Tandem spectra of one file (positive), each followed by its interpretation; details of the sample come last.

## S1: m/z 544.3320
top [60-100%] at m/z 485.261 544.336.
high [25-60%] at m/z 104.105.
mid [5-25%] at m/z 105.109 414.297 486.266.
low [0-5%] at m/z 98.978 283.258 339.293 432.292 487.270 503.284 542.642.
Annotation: A weak lead: LPC 18:1, C26H52NO7P, [M+Na]+. Another ion of the same compound would help confirm this. Estimated probability 0.51. Retention time: 9.9 min.
Assigned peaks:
- m/z 485.261 C23H43NaO7P+ (loss of C3H9N)

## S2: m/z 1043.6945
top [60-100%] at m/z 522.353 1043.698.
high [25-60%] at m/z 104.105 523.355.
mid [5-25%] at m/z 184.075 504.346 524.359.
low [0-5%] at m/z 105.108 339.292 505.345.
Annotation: Ion formula C52H105N2O14P2+; adduct and structure open. Some main peaks are unassigned, so the spectrum may be mixed. Retention time: 9.9 min.

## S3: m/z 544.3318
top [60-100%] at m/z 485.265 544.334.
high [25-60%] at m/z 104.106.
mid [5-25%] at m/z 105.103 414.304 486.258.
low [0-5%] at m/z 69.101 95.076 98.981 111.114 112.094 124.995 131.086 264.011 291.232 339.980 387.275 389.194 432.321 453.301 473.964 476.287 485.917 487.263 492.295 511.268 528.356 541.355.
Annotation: Ion formula C26H52NNaO7P+; adduct and structure open. Retention time: 10.1 min.

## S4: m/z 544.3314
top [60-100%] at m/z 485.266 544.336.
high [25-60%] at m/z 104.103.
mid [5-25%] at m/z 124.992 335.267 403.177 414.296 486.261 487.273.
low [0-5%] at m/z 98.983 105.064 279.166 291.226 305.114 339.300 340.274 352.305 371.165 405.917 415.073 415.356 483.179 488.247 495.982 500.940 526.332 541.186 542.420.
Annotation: Ion formula C26H52NNaO7P+; adduct and structure open. Retention time: 10.1 min.

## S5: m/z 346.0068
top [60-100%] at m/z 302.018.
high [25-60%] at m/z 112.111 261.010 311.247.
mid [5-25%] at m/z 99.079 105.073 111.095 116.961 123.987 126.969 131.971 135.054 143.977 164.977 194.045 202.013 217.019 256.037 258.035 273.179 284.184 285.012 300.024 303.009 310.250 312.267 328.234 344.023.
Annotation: Mass differences fit CO2 to 302.018. Small ions: 112.111 C7H14N+. Retention time: 10.3 min.

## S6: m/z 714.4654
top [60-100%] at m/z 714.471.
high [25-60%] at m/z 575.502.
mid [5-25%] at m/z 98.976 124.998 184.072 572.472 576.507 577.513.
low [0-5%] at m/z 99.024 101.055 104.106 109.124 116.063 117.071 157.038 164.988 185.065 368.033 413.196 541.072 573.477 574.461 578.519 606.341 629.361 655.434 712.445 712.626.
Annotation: Tentative composition C38H69NO9P+. Estimated probability 0.79. Retention time: 10.3 min.
Assigned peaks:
- m/z 714.471 C38H69NO9P+ (precursor)
- m/z 577.513 C37H69O4+ (loss of CNO5P)
- m/z 575.502 C37H67O4+ (loss of CH2NO5P)
- m/z 184.072 C5H15NO4P+
- m/z 124.998 C2H6O4P+
- m/z 104.106 C5H14NO+

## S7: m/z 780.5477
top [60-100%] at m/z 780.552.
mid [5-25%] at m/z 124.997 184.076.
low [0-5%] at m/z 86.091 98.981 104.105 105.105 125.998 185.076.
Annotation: Tentative composition C44H79NO8P+. This spectrum alone may not be enough to confirm it. Retention time: 10.3 min.

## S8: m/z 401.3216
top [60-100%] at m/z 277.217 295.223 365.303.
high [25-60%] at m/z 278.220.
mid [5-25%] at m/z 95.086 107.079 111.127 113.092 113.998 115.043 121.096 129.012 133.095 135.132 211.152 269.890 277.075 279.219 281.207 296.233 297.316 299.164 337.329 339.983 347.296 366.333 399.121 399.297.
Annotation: Mass differences fit 2 H2O to 365.303. Small ions: 133.095 C5H13N2O2+, 95.086 C7H11+. Retention time: 10.4 min.

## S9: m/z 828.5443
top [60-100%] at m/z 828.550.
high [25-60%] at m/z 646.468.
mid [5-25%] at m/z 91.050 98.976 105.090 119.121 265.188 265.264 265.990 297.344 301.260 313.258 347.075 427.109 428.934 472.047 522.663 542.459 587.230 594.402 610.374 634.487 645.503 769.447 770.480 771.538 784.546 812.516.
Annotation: Ion formula C46H80NNaO8P+; adduct and structure open. Another ion of the same compound would help confirm this. Retention time: 10.5 min.

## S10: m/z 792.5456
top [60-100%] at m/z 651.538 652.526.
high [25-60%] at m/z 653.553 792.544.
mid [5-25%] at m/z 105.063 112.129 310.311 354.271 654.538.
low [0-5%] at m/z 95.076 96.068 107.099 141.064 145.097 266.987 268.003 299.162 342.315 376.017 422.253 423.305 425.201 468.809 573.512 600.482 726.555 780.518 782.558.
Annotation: Tentative composition C45H79NO8P+. A better scan would help confirm this. Retention time: 10.6 min.

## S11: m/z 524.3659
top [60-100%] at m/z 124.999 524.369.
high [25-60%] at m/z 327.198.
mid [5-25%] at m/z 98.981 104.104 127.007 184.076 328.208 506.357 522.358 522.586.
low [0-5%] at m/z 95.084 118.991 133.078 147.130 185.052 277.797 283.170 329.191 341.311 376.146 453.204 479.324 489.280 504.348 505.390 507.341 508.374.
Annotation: Ion formula C26H55NO7P+; adduct and structure open. A better scan would help confirm this. Retention time: 10.6 min.

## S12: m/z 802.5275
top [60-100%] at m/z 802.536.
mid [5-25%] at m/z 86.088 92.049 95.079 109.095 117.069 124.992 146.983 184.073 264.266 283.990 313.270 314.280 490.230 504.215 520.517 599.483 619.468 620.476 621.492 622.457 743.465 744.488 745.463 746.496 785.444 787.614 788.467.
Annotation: A weak lead: PC O-36:6;O, C44H78NO8P, [M+Na]+. Estimated probability 0.58. Retention time: 10.7 min.
Assigned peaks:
- m/z 802.536 C44H78NNaO8P+ (precursor)
- m/z 745.463 C40H69NNaO8P+•
- m/z 621.492 C36H71NaO4P+ (loss of C8H7NO4)
- m/z 490.230 C24H38NNaO6P+
- m/z 314.280 C20H37NNa+
- m/z 313.270 C19H37O3+
- m/z 283.990 C8H8NNaO7P+
- m/z 146.983 C4H4O4P+
- m/z 117.069 C9H9+
- m/z 92.049 C6H6N+

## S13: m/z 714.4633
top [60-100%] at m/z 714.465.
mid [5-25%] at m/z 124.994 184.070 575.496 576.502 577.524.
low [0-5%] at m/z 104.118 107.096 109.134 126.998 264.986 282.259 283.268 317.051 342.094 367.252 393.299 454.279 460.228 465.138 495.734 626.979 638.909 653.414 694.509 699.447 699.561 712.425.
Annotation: Tentative composition C38H69NO9P+. A better scan would help confirm this. Retention time: 10.7 min.

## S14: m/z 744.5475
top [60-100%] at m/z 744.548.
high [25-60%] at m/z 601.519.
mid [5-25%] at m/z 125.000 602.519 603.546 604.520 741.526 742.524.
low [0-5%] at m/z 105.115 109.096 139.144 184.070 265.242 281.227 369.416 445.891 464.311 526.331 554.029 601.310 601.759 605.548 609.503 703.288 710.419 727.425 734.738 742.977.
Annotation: Likely formula C41H78NO8P ([M+H]+, ion C41H79NO8P+). Estimated probability 0.76. Retention time: 10.7 min.
Possible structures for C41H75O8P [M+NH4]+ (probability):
- CCCCCC=CCC=CCCCCCCCC(=O)OC(COC(=O)CCCCCCCC=CCCCCCCCC)COP(=O)(O)OCC 15%
- CCCCCC=CCC=CCC=CCCCCCCC(=O)OC(COC(=O)CCCCCCCCCCCCCCC)COP(=O)(O)OCC 9%
- other 76%
Assigned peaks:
- m/z 744.548 C41H79NO8P+ (precursor)
- m/z 603.546 C36H76O4P+ (loss of C5H3NO4)
- m/z 601.519 C39H69O4+ (loss of C2H10NO4P)

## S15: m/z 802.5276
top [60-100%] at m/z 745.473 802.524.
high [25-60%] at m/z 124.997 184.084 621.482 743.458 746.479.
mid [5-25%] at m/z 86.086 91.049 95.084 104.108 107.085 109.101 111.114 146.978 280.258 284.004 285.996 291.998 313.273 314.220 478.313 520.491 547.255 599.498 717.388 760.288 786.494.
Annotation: Mass differences fit C3H9N to 743.458. Small ions: 109.101 C8H13+, 107.085 C8H11+. Retention time: 10.8 min.

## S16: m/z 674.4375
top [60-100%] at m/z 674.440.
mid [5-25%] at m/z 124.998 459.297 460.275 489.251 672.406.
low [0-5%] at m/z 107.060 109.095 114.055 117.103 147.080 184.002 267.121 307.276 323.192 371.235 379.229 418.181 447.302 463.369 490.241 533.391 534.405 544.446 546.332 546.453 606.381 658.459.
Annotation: Tentative composition C35H65NO9P+. A better scan would help confirm this. Retention time: 10.9 min.

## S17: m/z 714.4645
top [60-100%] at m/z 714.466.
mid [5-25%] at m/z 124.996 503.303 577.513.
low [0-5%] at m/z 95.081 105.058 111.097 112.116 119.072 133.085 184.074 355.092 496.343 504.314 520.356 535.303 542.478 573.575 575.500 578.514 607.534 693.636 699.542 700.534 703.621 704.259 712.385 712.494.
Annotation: Probably PS 32:2, C38H70NO10P, as [M+H-H2O]+. Retention time: 10.9 min.

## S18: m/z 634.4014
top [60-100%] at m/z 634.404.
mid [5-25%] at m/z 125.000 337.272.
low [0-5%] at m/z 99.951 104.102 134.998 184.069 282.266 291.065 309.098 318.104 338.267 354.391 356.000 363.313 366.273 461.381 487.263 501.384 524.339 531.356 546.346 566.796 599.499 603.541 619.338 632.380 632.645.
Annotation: Tentative composition C32H61NO9P+. A better scan would help confirm this. Retention time: 10.9 min.

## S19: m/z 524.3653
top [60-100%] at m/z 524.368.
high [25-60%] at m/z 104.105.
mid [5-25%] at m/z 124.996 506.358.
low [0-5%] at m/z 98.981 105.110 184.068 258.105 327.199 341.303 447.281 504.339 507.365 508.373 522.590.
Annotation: Ion formula C26H55NO7P+; adduct and structure open. Retention time: 11.1 min.

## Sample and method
Organism: Homo sapiens
Mass spectrometer: micrOTOF-Q II
Data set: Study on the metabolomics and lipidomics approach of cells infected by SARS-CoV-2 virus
